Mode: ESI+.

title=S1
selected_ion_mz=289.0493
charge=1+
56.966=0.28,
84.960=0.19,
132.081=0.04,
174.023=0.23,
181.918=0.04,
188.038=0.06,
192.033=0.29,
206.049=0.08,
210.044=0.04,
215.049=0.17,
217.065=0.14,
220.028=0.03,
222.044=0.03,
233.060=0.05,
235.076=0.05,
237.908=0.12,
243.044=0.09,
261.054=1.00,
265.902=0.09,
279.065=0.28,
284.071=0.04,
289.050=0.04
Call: Mass differences fit CO to 261.054, C2H2O3 to 215.049. Ranked ion formulas (unconfirmed): C10H13N2O6S+ 0.62. The first would be C10H12N2O6S as [M+H]+. If C10H13N2O6S+: fragment formulas: 261.054 C9H13N2O5S+, 243.044 C9H11N2O4S+, 233.060 C8H13N2O4S+, 217.065 C8H13N2O3S+, 215.049 C8H11N2O3S+, 206.049 C7H12NO4S+, 192.033 C6H10NO4S+, 188.038 C7H10NO3S+, 174.023 C6H8NO3S+. It comes off at 79 s.

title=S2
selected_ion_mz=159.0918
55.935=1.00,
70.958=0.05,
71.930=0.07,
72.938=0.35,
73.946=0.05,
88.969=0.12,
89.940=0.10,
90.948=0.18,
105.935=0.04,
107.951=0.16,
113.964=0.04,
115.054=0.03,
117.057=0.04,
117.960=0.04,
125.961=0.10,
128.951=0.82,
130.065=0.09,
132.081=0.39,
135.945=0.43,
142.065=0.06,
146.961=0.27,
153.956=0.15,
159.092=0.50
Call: Likely inorganic or metal-containing ion. Confidence 0.80. It comes off at 79 s.

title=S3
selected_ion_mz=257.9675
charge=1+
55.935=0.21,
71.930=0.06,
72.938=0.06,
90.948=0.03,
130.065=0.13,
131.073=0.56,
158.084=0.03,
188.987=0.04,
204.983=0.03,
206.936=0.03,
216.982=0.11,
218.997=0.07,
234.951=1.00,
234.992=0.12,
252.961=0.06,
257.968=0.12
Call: Likely inorganic or metal-containing ion. Confidence 0.80. It comes off at 78 s.

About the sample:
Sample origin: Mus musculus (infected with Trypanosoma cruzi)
Mass spectrometer: Q Exactive
Study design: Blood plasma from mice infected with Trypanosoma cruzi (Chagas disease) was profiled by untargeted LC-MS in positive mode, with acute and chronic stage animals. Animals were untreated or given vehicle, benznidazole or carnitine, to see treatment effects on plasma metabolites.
Run details: material: blood plasma; health: acute Chagas disease; method: polar C18, positive mode, Q Exactive; treatment: vehicle; latitude and longitude as deposited: 35.19 N, 97.44 W; extract: methanol (100%)
Data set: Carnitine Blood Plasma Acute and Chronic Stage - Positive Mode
